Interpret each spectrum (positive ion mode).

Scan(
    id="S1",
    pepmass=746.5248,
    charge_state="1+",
    peaks=[(57.034, 0.07, "C3H5O+"), (57.070, 0.04, "C4H9+"), (59.050, 1.00, "C3H7O+"), (67.055, 0.04), (76.040, 0.04), (81.031, 0.12), (81.070, 0.11, "C6H9+"), (87.044, 0.07, "C4H7O2+"), (89.060, 0.12, "C4H9O2+"), (93.070, 0.06, "C7H9+"), (95.086, 0.11, "C7H11+"), (105.070, 0.05, "C8H9+"), (107.086, 0.06, "C8H11+"), (109.101, 0.07, "C8H13+"), (115.075, 0.04, "C6H11O2+"), (117.091, 0.30, "C6H13O2+"), (119.086, 0.05, "C9H11+"), (121.101, 0.08, "C9H13+"), (131.086, 0.04), (133.086, 0.06), (133.101, 0.04), (135.117, 0.05, "C10H15+"), (147.117, 0.04), (159.117, 0.05, "C12H15+"), (175.133, 0.10, "C9H19O3+"), (209.132, 0.06, "C16H17+"), (227.142, 0.04), (227.200, 0.10, "C14H27O2+"), (233.175, 0.06, "C12H25O4+"), (319.242, 0.05, "C24H31+"), (337.252, 0.11, "C24H33O+"), (338.257, 0.04), (369.352, 0.08, "C27H45+"), (412.284, 0.19), (413.290, 0.08), (447.346, 0.06)]
)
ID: Best ion formula, uncertain: C36H76NO14+. The call may need more than this one scan. Estimated probability 0.57. Eluted at 8.7 min.
Possible structures for C36H72O14 [M+NH4]+ (probability): CCCCCCCCCCCC(=O)OCCOCCOCCOCCOCCOCCOCCOCCOCCOCCOCCOCCO (23%); none of these (77%)

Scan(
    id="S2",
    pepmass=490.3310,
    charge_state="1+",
    peaks=[(67.055, 0.08, "C5H7+"), (81.070, 0.23, "C6H9+"), (93.070, 0.10, "C7H9+"), (95.086, 0.16, "C7H11+"), (105.070, 0.05, "C8H9+"), (107.086, 0.16, "C8H11+"), (109.101, 0.13, "C8H13+"), (119.085, 0.06, "C9H11+"), (121.101, 0.18, "C9H13+"), (123.117, 0.07, "C9H15+"), (133.101, 0.08), (134.060, 0.16, "C8H8NO+"), (135.117, 0.16, "C10H15+"), (145.101, 0.08, "C11H13+"), (146.060, 0.26, "C9H8NO+"), (147.117, 0.10, "C11H15+"), (149.132, 0.10, "C11H17+"), (158.060, 0.32, "C10H8NO+"), (159.117, 0.08, "C12H15+"), (161.132, 0.13, "C12H17+"), (163.148, 0.05, "C12H19+"), (172.076, 0.12, "C11H10NO+"), (174.091, 0.06, "C11H12NO+"), (175.148, 0.07, "C13H19+"), (177.127, 0.05, "C12H17O+"), (211.149, 0.05, "C16H19+"), (213.164, 0.28, "C16H21+"), (214.123, 0.08, "C14H16NO+"), (283.263, 0.07, "C18H35O2+"), (321.257, 0.10, "C24H33+"), (339.268, 0.06, "C24H35O+"), (357.280, 0.05, "C24H37O2+"), (454.311, 0.14, "C32H40NO+ (loss of 2 H2O)"), (467.276, 0.09), (472.321, 0.11, "C32H42NO2+ (loss of H2O)"), (490.330, 1.00, "precursor")]
)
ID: Best ion formula, uncertain: C32H44NO3+. Estimated probability 0.70. Eluted at 7.8 min.

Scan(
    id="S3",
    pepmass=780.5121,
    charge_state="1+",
    peaks=[(57.070, 0.15, "C4H9+"), (59.050, 0.05, "C3H7O+"), (67.055, 0.03), (71.086, 0.29, "C5H11+"), (73.029, 0.04, "C3H5O2+"), (73.065, 0.05, "C4H9O+"), (81.070, 0.03), (85.101, 0.19, "C6H13+"), (87.044, 0.49, "C4H7O2+"), (89.060, 0.57, "C4H9O2+"), (91.054, 0.04), (93.070, 0.04, "C7H9+"), (95.086, 0.03), (103.039, 1.00, "C4H7O3+"), (103.075, 0.03), (107.070, 0.03), (117.091, 0.04), (119.086, 0.04), (121.065, 0.13, "C8H9O+"), (131.070, 0.13, "C6H11O3+"), (133.086, 0.32), (135.080, 0.05, "C9H11O+"), (147.065, 0.09, "C6H11O4+"), (147.080, 0.08, "C10H11O+"), (149.096, 0.06, "C10H13O+"), (163.112, 0.04), (165.091, 0.06, "C10H13O2+"), (175.096, 0.06, "C8H15O4+"), (177.112, 0.07, "C8H17O4+"), (191.091, 0.04), (207.121, 0.03), (235.114, 0.03), (247.205, 0.15, "C17H27O+"), (273.221, 0.03), (291.231, 0.18, "C19H31O2+"), (447.347, 0.07)]
)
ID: Tentatively CCCCCCCCCc1ccc(OCCOCCOCCOCCOCCOCCOCCOCCOCCOCCOCCOCC(=O)O)cc1 or a related isomer (C39H70O14, [M+NH4]+). Class: Phenol ethers. Estimated probability 0.53. Eluted at 6.7 min.
Possible structures for C39H70O14 [M+NH4]+ (probability): CCCCCCCCCc1ccc(OCCOCCOCCOCCOCCOCCOCCOCCOCCOCCOCCOCC(=O)O)cc1 (43%); CCC(C)CCC(CC)c1ccc(OCCOCCOCCOCCOCCOCCOCCOCCOCCOCCOCCOCC(=O)O)cc1 (6%); none of these (51%)

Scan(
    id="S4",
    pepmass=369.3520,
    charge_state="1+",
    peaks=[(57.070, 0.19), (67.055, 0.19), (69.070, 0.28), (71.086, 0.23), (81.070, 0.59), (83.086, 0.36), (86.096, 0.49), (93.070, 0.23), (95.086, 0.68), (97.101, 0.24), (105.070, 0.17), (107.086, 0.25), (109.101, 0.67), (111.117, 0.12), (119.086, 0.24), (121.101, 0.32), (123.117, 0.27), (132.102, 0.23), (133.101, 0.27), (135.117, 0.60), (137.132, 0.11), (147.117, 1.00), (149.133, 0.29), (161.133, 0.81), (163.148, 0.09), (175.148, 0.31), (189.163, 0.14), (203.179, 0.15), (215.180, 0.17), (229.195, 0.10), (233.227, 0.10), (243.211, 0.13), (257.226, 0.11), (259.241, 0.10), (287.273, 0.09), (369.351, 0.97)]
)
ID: Fragments with one fitting formula: 163.148 C12H19+, 161.133 C12H17+, 149.133 C11H17+, 147.117 C11H15+, 137.132 C10H17+, 135.117 C10H15+, 132.102 C6H14NO2+, 123.117 C9H15+, 121.101 C9H13+, 119.086 C9H11+, 111.117 C8H15+, 109.101 C8H13+, 107.086 C8H11+, 105.070 C8H9+, 97.101 C7H13+, 95.086 C7H11+, 93.070 C7H9+, 86.096 C5H12N+, 83.086 C6H11+, 81.070 C6H9+, 71.086 C5H11+, 69.070 C5H9+, 67.055 C5H7+, 57.070 C4H9+. Often a marker: 86.096 (leucine or isoleucine immonium); isomers are possible. Eluted at 7.5 min.

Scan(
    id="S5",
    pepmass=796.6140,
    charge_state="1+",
    peaks=[(57.070, 0.07, "C4H9+"), (59.050, 0.24, "C3H7O+"), (60.002, 0.03), (81.070, 0.08, "C6H9+"), (85.102, 0.03), (86.993, 0.03), (87.044, 0.15, "C4H7O2+"), (89.060, 0.24), (95.085, 0.04, "C7H11+"), (97.101, 0.03), (133.086, 0.18), (171.138, 1.00, "C10H19O2+"), (172.141, 0.16), (187.134, 0.04), (199.169, 0.08, "C12H23O2+"), (227.201, 0.35, "C14H27O2+"), (228.204, 0.04), (255.232, 0.84, "C16H31O2+"), (256.235, 0.17), (283.265, 0.05), (311.294, 0.21, "C20H39O2+"), (354.250, 0.03), (505.226, 0.04), (729.514, 0.06)]
)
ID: Tentatively CCCCCCCCCCCCCCCC(=O)OCCOCCOCCOCCOCCOCCOCCOCCOCCOC(=O)CCCCCCC or a related isomer (C42H82O12, [M+NH4]+). Estimated probability 0.50. Eluted at 9.0 min.
Possible structures for C42H82O12 [M+NH4]+ (probability): CCCCCCCCCCCCCCCC(=O)OCCOCCOCCOCCOCCOCCOCCOCCOCCOC(=O)CCCCCCC (13%); CCCCCCCCCCCC(=O)OCCOCCOCCOCCOCCOCCOCCOCCOCCOC(=O)CCCCCCCCCCC (8%); none of these (79%)

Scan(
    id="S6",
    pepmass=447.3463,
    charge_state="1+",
    peaks=[(55.055, 0.19, "C4H7+"), (57.070, 0.34, "C4H9+"), (67.055, 0.40, "C5H7+"), (69.070, 0.35, "C5H9+"), (71.049, 0.22, "C4H7O+"), (71.086, 0.24, "C5H11+"), (81.070, 0.61, "C6H9+"), (83.085, 0.33, "C6H11+"), (85.101, 0.34, "C6H13+"), (89.060, 0.38), (93.070, 0.30, "C7H9+"), (95.086, 0.73, "C7H11+"), (97.101, 0.22, "C7H13+"), (107.086, 0.33, "C8H11+"), (109.101, 0.49, "C8H13+"), (119.086, 0.19, "C9H11+"), (121.101, 0.46, "C9H13+"), (123.117, 0.21, "C9H15+"), (133.086, 0.19), (133.101, 0.25), (135.117, 0.31, "C10H15+"), (147.117, 0.20, "C11H15+"), (149.096, 1.00, "C10H13O+"), (149.132, 0.18, "C11H17+"), (151.076, 0.21, "C9H11O2+"), (155.011, 0.24), (165.091, 0.38, "C10H13O2+"), (181.159, 0.24, "C12H21O+"), (183.042, 0.19), (227.201, 0.20, "C14H27O2+"), (323.258, 0.62, "C20H35O3+"), (324.261, 0.31), (325.273, 0.34, "C20H37O3+"), (407.209, 0.46), (411.327, 0.27, "C28H43O2+ (loss of 2 H2O)"), (447.353, 0.36)]
)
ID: Best ion formula, uncertain: C28H47O4+. This scan alone may not settle the call. Estimated probability 0.79. Eluted at 6.9 min.

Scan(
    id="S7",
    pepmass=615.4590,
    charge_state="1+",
    peaks=[(57.070, 0.07, "C4H9+"), (59.050, 0.09, "C3H7O+"), (67.055, 0.03), (69.070, 0.04, "C5H9+"), (71.086, 0.05, "C5H11+"), (73.029, 0.04, "C3H5O2+"), (73.065, 0.03), (81.070, 0.06, "C6H9+"), (83.086, 0.03), (85.101, 0.05, "C6H13+"), (87.044, 0.39, "C4H7O2+"), (89.060, 0.65), (90.063, 0.03), (95.086, 0.09, "C7H11+"), (97.101, 0.04), (103.075, 0.05, "C5H11O2+"), (107.085, 0.03), (109.101, 0.04, "C8H13+"), (117.091, 0.03), (121.101, 0.03), (131.070, 0.07, "C6H11O3+"), (133.086, 0.32), (135.117, 0.03), (175.097, 0.04, "C8H15O4+"), (177.112, 0.09), (227.200, 0.10, "C14H27O2+"), (228.204, 0.02), (275.111, 0.02), (307.310, 0.16), (308.288, 0.04), (311.294, 1.00, "C20H39O2+"), (312.297, 0.27), (337.235, 0.15, "C18H34NaO4+"), (447.348, 0.03), (541.371, 0.02), (615.456, 0.35, "precursor")]
)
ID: Best ion formula, uncertain: C36H64NaO6+. Another ion of the same compound would help confirm this. Estimated probability 0.88. Eluted at 8.3 min.

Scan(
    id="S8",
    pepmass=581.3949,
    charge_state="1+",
    peaks=[(57.070, 0.11, "C4H9+"), (70.065, 0.25, "C4H8N+"), (71.086, 0.11, "C5H11+"), (73.029, 0.06, "C3H5O2+"), (81.070, 0.07, "C6H9+"), (85.101, 0.07, "C6H13+"), (87.044, 0.09, "C4H7O2+"), (89.060, 0.57), (95.085, 0.08, "C7H11+"), (124.076, 0.43, "C7H10NO+"), (133.086, 0.28), (133.101, 0.06), (138.091, 0.20, "C8H12NO+"), (145.101, 0.08, "C11H13+"), (147.117, 0.08, "C11H15+"), (176.107, 0.06, "C11H14NO+"), (177.113, 0.10), (193.134, 0.15, "C11H17N2O+"), (201.164, 0.07, "C15H21+"), (355.263, 0.06, "C24H35O2+"), (376.300, 0.28, "C27H38N+"), (394.311, 0.11, "C27H40NO+"), (396.327, 0.20, "C27H42NO+"), (401.230, 0.07), (420.289, 0.07, "C28H38NO2+"), (438.300, 1.00, "C28H40NO3+"), (439.303, 0.15), (440.316, 0.27, "C28H42NO3+"), (444.310, 0.06, "C27H42NO4+"), (456.311, 0.25, "C28H42NO4+"), (458.326, 0.92, "C28H44NO4+"), (459.330, 0.12), (461.250, 0.09), (521.273, 0.09), (563.385, 0.08, "C35H51N2O4+ (loss of H2O)"), (581.393, 0.18, "precursor")]
)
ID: Best ion formula, uncertain: C35H53N2O5+. Estimated probability 0.69. Eluted at 6.1 min.

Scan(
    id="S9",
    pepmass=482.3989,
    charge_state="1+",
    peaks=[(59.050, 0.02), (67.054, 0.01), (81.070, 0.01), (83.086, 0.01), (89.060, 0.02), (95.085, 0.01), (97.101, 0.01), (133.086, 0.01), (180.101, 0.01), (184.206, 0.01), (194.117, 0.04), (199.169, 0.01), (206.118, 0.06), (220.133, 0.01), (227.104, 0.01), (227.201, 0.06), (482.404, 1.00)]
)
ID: Fragments with one fitting formula: 97.101 C7H13+, 95.085 C7H11+, 89.060 C4H9O2+, 83.086 C6H11+, 81.070 C6H9+, 67.054 C5H7+, 59.050 C3H7O+. Often a marker: 89.060 (polyethylene glycol unit); isomers are possible. Eluted at 8.2 min.

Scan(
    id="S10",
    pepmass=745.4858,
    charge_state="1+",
    peaks=[(57.034, 0.04, "C3H5O+"), (59.050, 0.22, "C3H7O+"), (67.055, 0.04, "C5H7+"), (71.086, 0.06, "C5H11+"), (73.065, 0.05, "C4H9O+"), (79.055, 0.03, "C6H7+"), (79.960, 0.03), (81.070, 0.06, "C6H9+"), (87.044, 0.06, "C4H7O2+"), (89.060, 0.23), (95.086, 0.08, "C7H11+"), (101.060, 0.22, "C5H9O2+"), (103.054, 0.04, "C8H7+"), (115.076, 0.05, "C6H11O2+"), (119.086, 0.04, "C9H11+"), (121.101, 0.05, "C9H13+"), (133.086, 0.06), (135.117, 0.05, "C10H15+"), (167.018, 0.04, "C4H7O7+"), (227.201, 0.08, "C14H27O2+"), (311.295, 0.05, "C20H39O2+"), (737.115, 0.05), (745.487, 1.00, "precursor")]
)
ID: Best ion formula, uncertain: C38H74KO11+. Another ion of the same compound would help confirm this. Estimated probability 0.67. Eluted at 9.0 min.

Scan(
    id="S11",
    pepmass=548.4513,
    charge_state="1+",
    peaks=[(57.034, 0.02), (57.070, 0.12, "C4H9+"), (59.050, 0.50, "C3H7O+"), (67.054, 0.02), (69.070, 0.03), (71.086, 0.08, "C5H11+"), (73.029, 0.04, "C3H5O2+"), (73.065, 0.02), (81.070, 0.04, "C6H9+"), (83.085, 0.04), (85.101, 0.04, "C6H13+"), (86.096, 0.04, "C5H12N+"), (87.044, 0.04), (89.060, 0.30), (95.086, 0.05, "C7H11+"), (97.101, 0.03), (109.101, 0.02), (115.112, 0.06, "C7H15O+"), (117.091, 0.09, "C6H13O2+"), (121.101, 0.02), (124.080, 0.02), (132.102, 0.04), (133.086, 0.14), (165.091, 0.04, "C10H13O2+"), (173.154, 0.07, "C10H21O2+"), (175.133, 0.02), (177.112, 0.05), (199.169, 0.24, "C12H23O2+"), (200.172, 0.05), (227.201, 0.25, "C14H27O2+"), (228.204, 0.05), (311.294, 1.00, "C20H39O2+"), (312.297, 0.07), (447.348, 0.03)]
)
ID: Best ion formula, uncertain: C30H62NO7+. Another ion of the same compound would help confirm this. Estimated probability 0.61. Eluted at 8.6 min.

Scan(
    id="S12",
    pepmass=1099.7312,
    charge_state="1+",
    peaks=[(57.070, 0.07, "C4H9+"), (67.055, 0.16, "C5H7+"), (69.070, 0.06, "C5H9+"), (71.086, 0.04, "C5H11+"), (73.065, 0.06, "C4H9O+"), (79.054, 0.09, "C6H7+"), (81.070, 0.24, "C6H9+"), (87.044, 0.24, "C4H7O2+"), (89.060, 0.44, "C4H9O2+"), (91.054, 0.21, "C7H7+"), (93.070, 0.18, "C7H9+"), (95.049, 0.05, "C6H7O+"), (95.086, 0.20, "C7H11+"), (105.070, 0.15, "C8H9+"), (107.085, 0.15, "C8H11+"), (109.101, 0.06, "C8H13+"), (117.070, 0.06, "C9H9+"), (119.085, 0.17, "C9H11+"), (121.101, 0.04, "C9H13+"), (131.085, 0.14, "C10H11+"), (133.086, 0.18), (133.101, 0.06), (135.081, 0.05, "C9H11O+"), (143.085, 0.07, "C11H11+"), (145.101, 0.06, "C11H13+"), (147.117, 0.05, "C11H15+"), (159.117, 0.04, "C12H15+"), (173.132, 0.05, "C13H17+"), (185.132, 0.05, "C14H17+"), (285.215, 0.04), (311.294, 1.00, "C20H39O2+"), (312.298, 0.80), (313.301, 0.33), (447.347, 0.05, "C28H47O4+"), (448.356, 0.04), (795.557, 0.04)]
)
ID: Likely formula C54H108O20 ([M+Na]+, ion C54H108NaO20+). Another ion of the same compound would help confirm this. Estimated probability 0.74. Eluted at 8.3 min.

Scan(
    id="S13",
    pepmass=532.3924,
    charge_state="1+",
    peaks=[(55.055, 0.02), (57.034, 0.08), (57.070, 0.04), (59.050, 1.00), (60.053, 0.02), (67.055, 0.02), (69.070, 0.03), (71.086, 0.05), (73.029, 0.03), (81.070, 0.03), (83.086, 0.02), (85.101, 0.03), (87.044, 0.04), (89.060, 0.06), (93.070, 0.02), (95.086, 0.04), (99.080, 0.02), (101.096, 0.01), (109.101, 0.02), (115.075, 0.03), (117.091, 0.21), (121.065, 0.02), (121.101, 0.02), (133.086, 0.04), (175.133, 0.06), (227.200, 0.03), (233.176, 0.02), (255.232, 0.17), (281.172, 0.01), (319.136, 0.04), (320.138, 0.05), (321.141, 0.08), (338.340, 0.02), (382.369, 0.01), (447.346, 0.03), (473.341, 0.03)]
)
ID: Fragments with one fitting formula: 117.091 C6H13O2+, 89.060 C4H9O2+, 71.086 C5H11+, 59.050 C3H7O+, 57.034 C3H5O+. Eluted at 7.3 min.

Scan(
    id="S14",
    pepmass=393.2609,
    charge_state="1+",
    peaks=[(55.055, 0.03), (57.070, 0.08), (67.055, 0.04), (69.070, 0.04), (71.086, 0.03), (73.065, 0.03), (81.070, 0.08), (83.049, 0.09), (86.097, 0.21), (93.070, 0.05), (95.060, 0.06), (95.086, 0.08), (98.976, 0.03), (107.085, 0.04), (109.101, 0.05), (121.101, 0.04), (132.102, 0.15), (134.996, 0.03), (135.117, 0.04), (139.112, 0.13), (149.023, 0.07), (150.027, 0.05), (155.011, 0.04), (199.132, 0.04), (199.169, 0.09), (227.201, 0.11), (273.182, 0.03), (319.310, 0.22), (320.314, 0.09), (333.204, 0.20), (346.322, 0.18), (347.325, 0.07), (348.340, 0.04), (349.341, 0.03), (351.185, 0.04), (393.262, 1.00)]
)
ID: Fragments with one fitting formula: 139.112 C9H15O+, 135.117 C10H15+, 132.102 C6H14NO2+, 121.101 C9H13+, 109.101 C8H13+, 107.085 C8H11+, 95.086 C7H11+, 95.060 C5H7N2+, 93.070 C7H9+, 86.097 C5H12N+, 83.049 C5H7O+, 81.070 C6H9+, 73.065 C4H9O+, 71.086 C5H11+, 69.070 C5H9+, 67.055 C5H7+, 57.070 C4H9+, 55.055 C4H7+. Often a marker: 86.097 (leucine or isoleucine immonium); isomers are possible. Eluted at 6.4 min.

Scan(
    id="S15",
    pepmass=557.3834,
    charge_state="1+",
    peaks=[(55.055, 0.06, "C4H7+"), (57.070, 0.11, "C4H9+"), (67.055, 0.11, "C5H7+"), (69.070, 0.16, "C5H9+"), (71.086, 0.11, "C5H11+"), (81.070, 0.22, "C6H9+"), (83.086, 0.12, "C6H11+"), (85.101, 0.05, "C6H13+"), (87.044, 0.08, "C4H7O2+"), (89.060, 0.08), (93.070, 0.07, "C7H9+"), (95.086, 0.23, "C7H11+"), (97.101, 0.09, "C7H13+"), (103.038, 0.06, "C4H7O3+"), (105.069, 0.06, "C8H9+"), (107.085, 0.06, "C8H11+"), (109.101, 0.10, "C8H13+"), (111.116, 0.05, "C8H15+"), (119.085, 0.07, "C9H11+"), (121.101, 0.07, "C9H13+"), (123.116, 0.05, "C9H15+"), (131.085, 0.06, "C10H11+"), (133.101, 0.08), (145.101, 0.06, "C11H13+"), (161.132, 0.04, "C12H17+"), (175.075, 0.13, "C11H11O2+"), (199.169, 0.24, "C12H23O2+"), (216.078, 0.20, "C13H12O3+•"), (217.086, 1.00, "C13H13O3+"), (227.200, 0.22, "C14H27O2+"), (247.096, 0.29, "C14H15O4+"), (291.084, 0.07), (311.293, 0.08), (447.342, 0.06), (482.376, 0.40, "C32H50O3+•"), (483.374, 0.05)]
)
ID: Likely formula C34H52O6 ([M+H]+, ion C34H53O6+). Estimated probability 0.72. Eluted at 8.6 min.
Possible structures for C34H52O6 [M+H]+ (probability): CCCCCCCCCCCCCCCC(=O)Oc1cc(O)cc2c1C(=O)OC(C)CCCC(=O)CCCC=C2 (7%); CCCCCCCCCCCCCCCC(=O)Oc1cc(O)c2c(c1)C=CCCCC(=O)CCCC(C)OC2=O (4%); none of these (89%)

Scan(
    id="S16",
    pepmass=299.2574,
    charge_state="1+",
    peaks=[(55.055, 0.26, "C4H7+"), (57.070, 1.00, "C4H9+"), (67.055, 0.45, "C5H7+"), (69.070, 0.62, "C5H9+"), (71.086, 0.81, "C5H11+"), (79.054, 0.13, "C6H7+"), (81.070, 0.86, "C6H9+"), (83.086, 0.73, "C6H11+"), (85.101, 0.12, "C6H13+"), (89.060, 0.87), (95.085, 0.69, "C7H11+"), (97.101, 0.62, "C7H13+"), (107.086, 0.34, "C8H11+"), (109.101, 0.47, "C8H13+"), (111.117, 0.30, "C8H15+"), (119.085, 0.16, "C9H11+"), (121.101, 0.18, "C9H13+"), (123.117, 0.43, "C9H15+"), (133.086, 0.47), (133.101, 0.26), (135.117, 0.14, "C10H15+"), (141.127, 0.75, "C9H17O+"), (147.117, 0.16, "C11H15+"), (149.133, 0.10, "C11H17+"), (161.132, 0.14, "C12H17+"), (163.148, 0.12, "C12H19+"), (165.128, 0.11), (177.112, 0.12), (184.889, 0.31), (189.164, 0.11), (245.226, 0.30, "C18H29+ (loss of 3 H2O)"), (253.254, 0.17, "C17H33O+ (loss of CH2O2)"), (263.236, 0.19, "C18H31O+ (loss of 2 H2O)"), (281.248, 0.11, "C18H33O2+ (loss of H2O)"), (283.175, 0.40), (299.257, 0.19, "precursor")]
)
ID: Likely formula C18H34O3 ([M+H]+, ion C18H35O3+). Estimated probability 0.79. Eluted at 8.2 min.
Possible structures for C18H34O3 [M+H]+ (probability): FA 18:1+1O, CCCCCCCCC1OC1CCCCCCCC(=O)O (6%); 10-Oxooctadecanoic acid, CCCCCCCCC(=O)CCCCCCCCC(=O)O (4%); none of these (90%)

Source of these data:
Sample origin: Homo sapiens
Instrument: Q Exactive
Study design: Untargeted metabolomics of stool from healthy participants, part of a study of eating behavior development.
This injection: clinical group: healthy; extract: ethanol-water (9:1); method: C18 RP-UHPLC, Q Exactive, positive mode; material: stool
Project: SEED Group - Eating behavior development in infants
Keywords: Metabolomics
